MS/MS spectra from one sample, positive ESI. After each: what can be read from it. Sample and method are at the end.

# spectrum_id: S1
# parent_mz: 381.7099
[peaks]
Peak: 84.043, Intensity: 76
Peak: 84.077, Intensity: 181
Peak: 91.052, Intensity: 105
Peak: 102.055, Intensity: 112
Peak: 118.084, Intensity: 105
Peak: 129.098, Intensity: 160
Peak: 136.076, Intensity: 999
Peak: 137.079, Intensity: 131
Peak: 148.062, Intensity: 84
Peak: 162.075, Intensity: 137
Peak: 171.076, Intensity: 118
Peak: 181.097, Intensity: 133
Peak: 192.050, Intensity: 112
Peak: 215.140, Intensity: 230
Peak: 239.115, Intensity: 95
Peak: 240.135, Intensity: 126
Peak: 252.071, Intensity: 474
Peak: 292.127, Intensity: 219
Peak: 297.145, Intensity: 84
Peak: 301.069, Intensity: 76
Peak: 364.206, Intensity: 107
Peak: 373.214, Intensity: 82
Low-mass fragments fit 102.055 C4H8NO2+. It comes off at 0.6 min.

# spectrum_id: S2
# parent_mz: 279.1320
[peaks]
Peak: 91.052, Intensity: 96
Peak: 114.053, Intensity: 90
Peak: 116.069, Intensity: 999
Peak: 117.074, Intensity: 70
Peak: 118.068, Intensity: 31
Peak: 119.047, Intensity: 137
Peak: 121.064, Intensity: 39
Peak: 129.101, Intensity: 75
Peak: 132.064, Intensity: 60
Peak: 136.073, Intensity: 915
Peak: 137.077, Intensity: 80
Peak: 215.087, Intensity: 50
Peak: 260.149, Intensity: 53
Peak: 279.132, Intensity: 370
Composition C14H19N2O4+; not identified further. This scan alone may not settle the call. It comes off at 0.7 min.

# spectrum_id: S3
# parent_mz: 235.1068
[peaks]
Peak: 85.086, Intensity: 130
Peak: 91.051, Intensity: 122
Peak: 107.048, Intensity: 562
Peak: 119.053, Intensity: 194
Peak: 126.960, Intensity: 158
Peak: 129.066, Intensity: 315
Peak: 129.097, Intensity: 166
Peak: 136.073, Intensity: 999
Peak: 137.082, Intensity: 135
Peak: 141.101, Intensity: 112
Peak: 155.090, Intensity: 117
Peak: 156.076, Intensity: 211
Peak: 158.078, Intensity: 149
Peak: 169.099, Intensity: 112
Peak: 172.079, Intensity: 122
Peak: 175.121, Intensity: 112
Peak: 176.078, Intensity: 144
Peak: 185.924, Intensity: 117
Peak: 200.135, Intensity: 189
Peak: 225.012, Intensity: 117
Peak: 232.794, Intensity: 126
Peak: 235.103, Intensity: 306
Composition C12H15N2O3+; not identified further. Some main peaks are unassigned, so the spectrum may be mixed. It comes off at 0.7 min.

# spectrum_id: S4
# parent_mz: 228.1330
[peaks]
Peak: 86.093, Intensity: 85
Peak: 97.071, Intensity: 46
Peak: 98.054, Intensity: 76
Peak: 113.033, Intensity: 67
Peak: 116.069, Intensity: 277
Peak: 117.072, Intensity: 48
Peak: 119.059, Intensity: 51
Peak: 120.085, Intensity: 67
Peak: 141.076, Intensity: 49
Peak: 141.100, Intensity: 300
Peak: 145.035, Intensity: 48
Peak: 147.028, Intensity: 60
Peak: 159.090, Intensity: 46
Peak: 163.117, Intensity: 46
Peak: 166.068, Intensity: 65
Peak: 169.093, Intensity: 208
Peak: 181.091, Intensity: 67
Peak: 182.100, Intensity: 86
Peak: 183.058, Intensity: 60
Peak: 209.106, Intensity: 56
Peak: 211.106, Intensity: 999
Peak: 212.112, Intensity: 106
Ion C10H18N3O3+, likely [M+H]+ of C10H17N3O3; structure open. Class: Carboxylic acids and derivatives. This scan alone may not settle the call. (p = 0.85). It comes off at 0.7 min.
Annotated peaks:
119.059 C7H7N2+
211.106 C10H15N2O3+ loss of NH3
Chance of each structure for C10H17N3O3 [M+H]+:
CC(C)CC1NC(=O)C(CC(N)=O)NC1=O: 0.25
Cordycedipeptide A, CCC(C)C1NC(=O)C(CC(N)=O)NC1=O: 0.10
other: 0.65

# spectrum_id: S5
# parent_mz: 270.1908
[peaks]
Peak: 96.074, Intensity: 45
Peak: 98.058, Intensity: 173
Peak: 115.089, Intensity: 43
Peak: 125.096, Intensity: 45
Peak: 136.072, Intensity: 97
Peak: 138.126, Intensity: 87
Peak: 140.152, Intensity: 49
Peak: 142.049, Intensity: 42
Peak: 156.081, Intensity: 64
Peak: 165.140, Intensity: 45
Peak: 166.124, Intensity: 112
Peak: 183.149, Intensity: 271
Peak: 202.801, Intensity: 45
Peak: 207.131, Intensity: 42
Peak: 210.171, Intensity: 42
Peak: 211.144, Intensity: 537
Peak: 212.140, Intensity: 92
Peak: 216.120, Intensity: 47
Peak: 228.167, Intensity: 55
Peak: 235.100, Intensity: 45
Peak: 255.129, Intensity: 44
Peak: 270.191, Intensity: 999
Ion C12H24N5O2+, likely [M+H]+ of C12H23N5O2; structure open. Class: Carboxylic acids and derivatives. This scan alone may not settle the call. (p = 0.90). It comes off at 0.7 min.
Annotated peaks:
125.096 C8H13O+
138.126 C9H16N+
183.149 C10H19N2O+ loss of C2H5N3O
210.171 C10H20N5+ loss of C2H4O2
211.144 C11H19N2O2+ loss of CH5N3
212.140 C10H18N3O2+ loss of C2H6N2
270.191 precursor
Chance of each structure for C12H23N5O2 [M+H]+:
cyclo(L-Leu-Arg), CC(C)CC1NC(=O)C(CCCNC(=N)N)NC1=O: 0.31
CCC(C)C1NC(=O)C(CCCNC(=N)N)NC1=O (in silico): 0.06
other: 0.63

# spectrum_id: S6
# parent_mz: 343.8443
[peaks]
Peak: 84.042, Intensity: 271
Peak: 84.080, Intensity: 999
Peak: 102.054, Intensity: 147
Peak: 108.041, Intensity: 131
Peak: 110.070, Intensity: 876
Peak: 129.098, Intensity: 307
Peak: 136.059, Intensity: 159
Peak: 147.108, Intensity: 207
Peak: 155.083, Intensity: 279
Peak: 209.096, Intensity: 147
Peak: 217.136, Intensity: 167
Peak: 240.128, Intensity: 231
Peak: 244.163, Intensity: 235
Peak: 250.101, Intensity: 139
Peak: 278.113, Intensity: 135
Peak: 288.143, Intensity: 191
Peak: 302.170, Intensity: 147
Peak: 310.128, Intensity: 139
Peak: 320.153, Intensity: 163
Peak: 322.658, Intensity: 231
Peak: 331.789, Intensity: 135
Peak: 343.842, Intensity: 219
Low-mass fragments fit 102.054 C4H8NO2+, 84.080 C5H10N+. It comes off at 0.7 min.

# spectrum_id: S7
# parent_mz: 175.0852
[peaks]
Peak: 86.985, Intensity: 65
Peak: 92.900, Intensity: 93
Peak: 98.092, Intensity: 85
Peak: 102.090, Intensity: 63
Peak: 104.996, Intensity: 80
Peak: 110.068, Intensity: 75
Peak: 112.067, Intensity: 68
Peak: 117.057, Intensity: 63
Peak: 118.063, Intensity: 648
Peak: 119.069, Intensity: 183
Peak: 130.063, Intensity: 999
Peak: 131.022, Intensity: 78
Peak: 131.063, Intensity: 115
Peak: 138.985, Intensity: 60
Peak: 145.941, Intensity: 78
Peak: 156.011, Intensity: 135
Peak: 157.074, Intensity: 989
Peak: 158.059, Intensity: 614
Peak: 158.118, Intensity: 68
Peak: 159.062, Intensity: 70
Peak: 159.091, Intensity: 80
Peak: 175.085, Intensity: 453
Tentative composition C10H11N2O+. This scan alone may not settle the call. It comes off at 0.7 min.

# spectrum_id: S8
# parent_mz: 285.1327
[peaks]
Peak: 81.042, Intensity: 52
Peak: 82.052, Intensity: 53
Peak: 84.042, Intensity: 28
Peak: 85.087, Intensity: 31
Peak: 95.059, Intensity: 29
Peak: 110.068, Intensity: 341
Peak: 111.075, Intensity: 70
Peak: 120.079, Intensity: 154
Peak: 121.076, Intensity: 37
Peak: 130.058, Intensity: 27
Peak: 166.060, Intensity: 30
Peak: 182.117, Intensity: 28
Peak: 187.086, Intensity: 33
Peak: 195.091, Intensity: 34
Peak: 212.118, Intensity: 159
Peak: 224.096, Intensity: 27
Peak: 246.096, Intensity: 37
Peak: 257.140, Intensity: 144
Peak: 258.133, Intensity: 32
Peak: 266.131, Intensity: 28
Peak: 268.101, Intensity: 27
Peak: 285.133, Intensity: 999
Tentative composition C15H17N4O2+. This scan alone may not settle the call. It comes off at 0.8 min.

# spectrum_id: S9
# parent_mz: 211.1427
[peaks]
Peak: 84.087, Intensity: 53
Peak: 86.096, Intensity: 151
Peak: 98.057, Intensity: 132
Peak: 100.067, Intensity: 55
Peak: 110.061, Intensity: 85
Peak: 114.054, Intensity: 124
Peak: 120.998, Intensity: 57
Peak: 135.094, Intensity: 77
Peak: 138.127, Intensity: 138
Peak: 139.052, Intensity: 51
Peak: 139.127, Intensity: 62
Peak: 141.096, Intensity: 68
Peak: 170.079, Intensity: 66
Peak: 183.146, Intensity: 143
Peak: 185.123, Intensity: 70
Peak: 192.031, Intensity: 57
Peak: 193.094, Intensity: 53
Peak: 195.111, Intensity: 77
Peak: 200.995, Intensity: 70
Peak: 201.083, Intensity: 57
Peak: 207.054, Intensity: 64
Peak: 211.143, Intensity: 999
Composition C11H19N2O2+; not identified further. This scan alone may not settle the call. It comes off at 0.8 min.

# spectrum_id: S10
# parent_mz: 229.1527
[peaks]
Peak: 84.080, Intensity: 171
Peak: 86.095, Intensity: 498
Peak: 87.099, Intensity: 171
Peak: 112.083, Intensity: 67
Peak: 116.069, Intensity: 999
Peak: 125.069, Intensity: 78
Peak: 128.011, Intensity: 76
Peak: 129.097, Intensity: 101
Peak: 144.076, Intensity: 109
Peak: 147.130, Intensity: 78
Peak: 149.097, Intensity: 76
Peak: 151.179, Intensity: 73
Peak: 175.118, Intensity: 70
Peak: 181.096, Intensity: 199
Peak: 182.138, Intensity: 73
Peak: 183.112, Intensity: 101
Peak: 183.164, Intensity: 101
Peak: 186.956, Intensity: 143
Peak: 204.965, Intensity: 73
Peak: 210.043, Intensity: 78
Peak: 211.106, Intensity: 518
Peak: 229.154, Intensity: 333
Composition C11H21N2O3+; not identified further. This scan alone may not settle the call. It comes off at 0.8 min.

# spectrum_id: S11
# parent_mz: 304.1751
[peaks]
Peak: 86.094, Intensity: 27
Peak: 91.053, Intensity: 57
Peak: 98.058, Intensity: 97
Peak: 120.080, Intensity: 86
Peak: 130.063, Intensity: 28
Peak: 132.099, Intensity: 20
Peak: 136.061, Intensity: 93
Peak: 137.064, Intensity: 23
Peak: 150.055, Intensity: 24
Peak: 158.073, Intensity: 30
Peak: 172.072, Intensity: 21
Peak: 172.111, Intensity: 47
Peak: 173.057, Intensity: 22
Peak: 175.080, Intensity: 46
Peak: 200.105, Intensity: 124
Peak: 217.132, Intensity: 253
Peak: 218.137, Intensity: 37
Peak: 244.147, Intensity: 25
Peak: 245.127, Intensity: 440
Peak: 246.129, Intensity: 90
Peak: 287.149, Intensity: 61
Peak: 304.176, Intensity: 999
[M+H]+ of C15H21N5O2; probably N=C(N)NCCCC1NC(=O)C(Cc2ccccc2)NC1=O or a near isomer. Class: Carboxylic acids and derivatives. (p = 0.72). It comes off at 0.8 min.
Annotated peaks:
91.053 C7H7+
120.080 C8H10N+
136.061 C5H6N5+
150.055 C8H8NO2+
172.111 C12H14N+
200.105 C11H12N4+•
287.149 C15H19N4O2+ loss of NH3
304.176 precursor
Chance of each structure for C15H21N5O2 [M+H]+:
N=C(N)NCCCC1NC(=O)C(Cc2ccccc2)NC1=O: 0.72
other: 0.28

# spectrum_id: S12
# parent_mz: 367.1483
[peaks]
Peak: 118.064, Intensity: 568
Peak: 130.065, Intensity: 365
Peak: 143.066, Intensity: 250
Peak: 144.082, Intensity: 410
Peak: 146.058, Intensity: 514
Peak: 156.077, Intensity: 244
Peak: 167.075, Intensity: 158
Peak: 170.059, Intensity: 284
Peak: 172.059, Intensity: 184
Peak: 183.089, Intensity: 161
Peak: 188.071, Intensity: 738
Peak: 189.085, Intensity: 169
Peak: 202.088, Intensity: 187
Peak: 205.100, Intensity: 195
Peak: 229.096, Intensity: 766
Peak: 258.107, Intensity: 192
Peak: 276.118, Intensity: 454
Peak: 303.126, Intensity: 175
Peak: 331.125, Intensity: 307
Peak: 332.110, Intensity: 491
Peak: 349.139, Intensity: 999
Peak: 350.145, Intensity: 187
Tentatively 1-beta-D-Glucopyranosyl-L-tryptophan, NC(Cc1cn(C2OC(CO)C(O)C(O)C2O)c2ccccc12)C(=O)O (C17H22N2O7, [M+H]+). (p = 0.52). It comes off at 0.8 min.
Annotated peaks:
118.064 C8H8N+
130.065 C9H8N+
170.059 C11H8NO+
172.059 C7H10NO4+
183.089 C9H13NO3+•
188.071 C11H10NO2+
205.100 C16H13+
229.096 C13H13N2O2+
332.110 C17H18NO6+ loss of H2O + NH3
349.139 C17H21N2O6+ loss of H2O
Chance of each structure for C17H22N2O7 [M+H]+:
1-beta-D-Glucopyranosyl-L-tryptophan, NC(Cc1cn(C2OC(CO)C(O)C(O)C2O)c2ccccc12)C(=O)O: 0.52
Tryptophan 2-C-mannoside, NC(Cc1c(C2OC(CO)C(O)C(O)C2O)[nH]c2ccccc12)C(=O)O: 0.11
NC(Cc1c[nH]c2ccccc12)C(=O)OC1C(O)OC(CO)C(O)C1O: 0.04
other: 0.33

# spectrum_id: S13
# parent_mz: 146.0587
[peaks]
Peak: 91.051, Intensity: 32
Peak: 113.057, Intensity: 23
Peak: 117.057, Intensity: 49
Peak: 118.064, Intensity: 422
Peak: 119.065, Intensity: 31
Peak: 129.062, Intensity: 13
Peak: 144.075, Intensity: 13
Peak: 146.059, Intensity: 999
Composition C9H8NO+; not identified further. This scan alone may not settle the call. (p = 0.94). It comes off at 0.9 min.
Annotated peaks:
117.057 C8H7N+•
118.064 C8H8N+ loss of CO
146.059 precursor

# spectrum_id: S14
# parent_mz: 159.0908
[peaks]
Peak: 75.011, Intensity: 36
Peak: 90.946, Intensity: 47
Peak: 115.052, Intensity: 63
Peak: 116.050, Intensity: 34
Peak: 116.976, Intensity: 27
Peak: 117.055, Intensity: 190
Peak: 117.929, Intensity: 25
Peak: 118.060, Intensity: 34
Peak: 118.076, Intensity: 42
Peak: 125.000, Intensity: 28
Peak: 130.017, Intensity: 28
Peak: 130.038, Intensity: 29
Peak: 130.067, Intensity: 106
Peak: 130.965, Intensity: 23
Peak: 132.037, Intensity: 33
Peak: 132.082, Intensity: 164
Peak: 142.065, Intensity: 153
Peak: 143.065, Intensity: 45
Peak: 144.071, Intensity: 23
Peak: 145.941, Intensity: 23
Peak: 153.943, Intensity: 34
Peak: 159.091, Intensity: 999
Ion C10H11N2+, likely [M+H]+ of C10H10N2; structure open. It comes off at 0.9 min.

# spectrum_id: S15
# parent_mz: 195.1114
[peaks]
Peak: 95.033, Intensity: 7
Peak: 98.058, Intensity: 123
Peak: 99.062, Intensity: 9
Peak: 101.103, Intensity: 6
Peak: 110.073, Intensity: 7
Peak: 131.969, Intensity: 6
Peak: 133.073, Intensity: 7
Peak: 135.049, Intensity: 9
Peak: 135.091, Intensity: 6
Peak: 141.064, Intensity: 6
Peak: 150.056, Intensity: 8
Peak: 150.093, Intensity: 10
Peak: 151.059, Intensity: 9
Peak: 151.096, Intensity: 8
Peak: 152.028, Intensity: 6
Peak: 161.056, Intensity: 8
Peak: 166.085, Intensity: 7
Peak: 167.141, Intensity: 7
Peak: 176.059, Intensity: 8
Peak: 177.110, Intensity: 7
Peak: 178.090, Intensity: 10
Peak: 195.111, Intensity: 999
Composition C10H15N2O2+; not identified further. This scan alone may not settle the call. It comes off at 0.9 min.

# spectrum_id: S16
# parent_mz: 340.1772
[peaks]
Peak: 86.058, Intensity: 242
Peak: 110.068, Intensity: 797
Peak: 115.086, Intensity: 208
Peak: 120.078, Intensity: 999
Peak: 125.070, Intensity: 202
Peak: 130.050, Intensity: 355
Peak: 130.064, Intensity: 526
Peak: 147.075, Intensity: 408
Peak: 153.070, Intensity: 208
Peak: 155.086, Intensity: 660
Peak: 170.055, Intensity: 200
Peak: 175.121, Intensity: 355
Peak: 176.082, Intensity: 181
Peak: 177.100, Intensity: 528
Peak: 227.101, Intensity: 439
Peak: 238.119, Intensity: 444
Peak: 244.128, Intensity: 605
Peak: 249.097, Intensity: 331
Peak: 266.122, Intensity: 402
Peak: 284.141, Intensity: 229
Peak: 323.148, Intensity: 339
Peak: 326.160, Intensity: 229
Tentative composition C18H22N5O2+. This scan alone may not settle the call. It comes off at 0.9 min.

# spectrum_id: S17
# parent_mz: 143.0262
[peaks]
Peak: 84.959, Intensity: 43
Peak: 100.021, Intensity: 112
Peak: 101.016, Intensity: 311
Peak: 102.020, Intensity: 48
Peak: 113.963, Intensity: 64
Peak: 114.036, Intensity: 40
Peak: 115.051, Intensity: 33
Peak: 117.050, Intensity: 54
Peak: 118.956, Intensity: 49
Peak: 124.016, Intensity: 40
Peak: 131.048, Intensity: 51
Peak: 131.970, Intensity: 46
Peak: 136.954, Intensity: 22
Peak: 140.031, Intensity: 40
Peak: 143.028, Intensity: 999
Tentative composition C5H7N2OS+. This scan alone may not settle the call. It comes off at 0.9 min.

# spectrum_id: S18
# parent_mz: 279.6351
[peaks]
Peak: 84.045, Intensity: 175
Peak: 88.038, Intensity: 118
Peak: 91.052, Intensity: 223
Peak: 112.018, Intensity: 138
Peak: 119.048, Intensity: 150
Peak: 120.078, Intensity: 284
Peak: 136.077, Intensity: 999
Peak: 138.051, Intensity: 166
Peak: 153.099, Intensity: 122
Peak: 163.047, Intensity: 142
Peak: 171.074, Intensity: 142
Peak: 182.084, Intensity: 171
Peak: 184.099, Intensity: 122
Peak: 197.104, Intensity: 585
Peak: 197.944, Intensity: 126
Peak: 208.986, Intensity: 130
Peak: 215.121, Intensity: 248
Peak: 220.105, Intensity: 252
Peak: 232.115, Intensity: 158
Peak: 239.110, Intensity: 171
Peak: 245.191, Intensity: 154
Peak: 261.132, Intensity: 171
No annotation. It comes off at 0.9 min.

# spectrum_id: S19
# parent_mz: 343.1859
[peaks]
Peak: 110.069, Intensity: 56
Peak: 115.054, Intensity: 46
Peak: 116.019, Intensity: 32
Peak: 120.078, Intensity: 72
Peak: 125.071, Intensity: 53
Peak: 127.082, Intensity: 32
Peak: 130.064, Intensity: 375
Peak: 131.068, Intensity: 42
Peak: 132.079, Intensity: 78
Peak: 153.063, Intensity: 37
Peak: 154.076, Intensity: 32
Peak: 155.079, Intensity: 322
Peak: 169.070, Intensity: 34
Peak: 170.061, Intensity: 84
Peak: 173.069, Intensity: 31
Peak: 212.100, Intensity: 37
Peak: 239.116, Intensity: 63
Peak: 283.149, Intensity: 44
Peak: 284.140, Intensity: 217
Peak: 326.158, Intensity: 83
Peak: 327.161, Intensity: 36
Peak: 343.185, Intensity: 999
Tentative composition C17H23N6O2+. This scan alone may not settle the call. (p = 0.69). It comes off at 0.9 min.
Annotated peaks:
115.054 C9H7+
125.071 C6H9N2O+
130.064 C9H8N+
132.079 C9H10N+
155.079 C5H9N5O+•
169.070 C6H9N4O2+
284.140 C16H18N3O2+ loss of CH5N3
326.158 C17H20N5O2+ loss of NH3
343.185 precursor
Chance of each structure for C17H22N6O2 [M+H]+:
NC(N)=NCCCC1NC(=O)C(Cc2c[nH]c3ccccc23)NC1=O: 0.11
other: 0.89

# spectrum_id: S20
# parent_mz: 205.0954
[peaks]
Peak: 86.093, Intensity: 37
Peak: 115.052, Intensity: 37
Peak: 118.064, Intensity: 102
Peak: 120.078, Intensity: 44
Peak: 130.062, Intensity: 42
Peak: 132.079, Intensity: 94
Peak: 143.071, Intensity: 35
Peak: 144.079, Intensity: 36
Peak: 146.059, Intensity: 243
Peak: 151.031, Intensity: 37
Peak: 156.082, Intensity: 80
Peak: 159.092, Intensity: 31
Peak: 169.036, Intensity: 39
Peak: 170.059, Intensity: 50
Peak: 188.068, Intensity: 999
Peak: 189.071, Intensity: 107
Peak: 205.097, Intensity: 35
Composition C11H13N2O2+; not identified further. This scan alone may not settle the call. It comes off at 1.0 min.

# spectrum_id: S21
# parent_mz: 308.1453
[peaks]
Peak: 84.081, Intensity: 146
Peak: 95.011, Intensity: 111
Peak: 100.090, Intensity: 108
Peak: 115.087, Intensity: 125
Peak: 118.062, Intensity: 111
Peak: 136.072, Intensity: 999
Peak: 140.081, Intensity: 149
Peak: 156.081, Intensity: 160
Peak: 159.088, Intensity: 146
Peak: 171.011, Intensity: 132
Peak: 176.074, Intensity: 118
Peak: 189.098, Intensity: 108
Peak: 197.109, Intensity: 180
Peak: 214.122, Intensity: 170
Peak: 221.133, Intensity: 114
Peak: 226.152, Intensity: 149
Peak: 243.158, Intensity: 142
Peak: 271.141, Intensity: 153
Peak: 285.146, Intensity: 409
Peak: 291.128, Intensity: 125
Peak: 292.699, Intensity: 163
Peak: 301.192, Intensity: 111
Low-mass fragments fit 156.081 C11H10N+, 115.087 C5H11N2O+, 84.081 C5H10N+. It comes off at 1.0 min.

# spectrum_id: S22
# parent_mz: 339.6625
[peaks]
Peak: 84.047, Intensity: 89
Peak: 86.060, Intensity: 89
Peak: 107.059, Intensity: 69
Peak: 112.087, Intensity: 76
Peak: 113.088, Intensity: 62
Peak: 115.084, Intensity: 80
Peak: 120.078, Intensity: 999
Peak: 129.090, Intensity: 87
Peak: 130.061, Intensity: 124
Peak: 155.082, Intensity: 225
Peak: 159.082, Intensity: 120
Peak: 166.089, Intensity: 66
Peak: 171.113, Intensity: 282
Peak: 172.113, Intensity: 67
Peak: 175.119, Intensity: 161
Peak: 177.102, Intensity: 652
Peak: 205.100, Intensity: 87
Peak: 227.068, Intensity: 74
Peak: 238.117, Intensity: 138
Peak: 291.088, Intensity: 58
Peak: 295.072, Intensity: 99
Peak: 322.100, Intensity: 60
Low-mass fragments fit 86.060 C4H8NO+. It comes off at 1.0 min.

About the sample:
Study organism: Homo sapiens
Mass spectrometer: maXis
Preparation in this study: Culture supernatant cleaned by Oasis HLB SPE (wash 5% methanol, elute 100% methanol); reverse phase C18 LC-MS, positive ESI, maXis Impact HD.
Setting: anaerobic
Strain: Propionibacterium acnes HL060PA1
Extract: SPE, 100% methanol elution
Medium: reinforced clostridial medium
Method: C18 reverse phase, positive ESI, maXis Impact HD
Material: culture supernatant
Dataset: HMP cultures full set
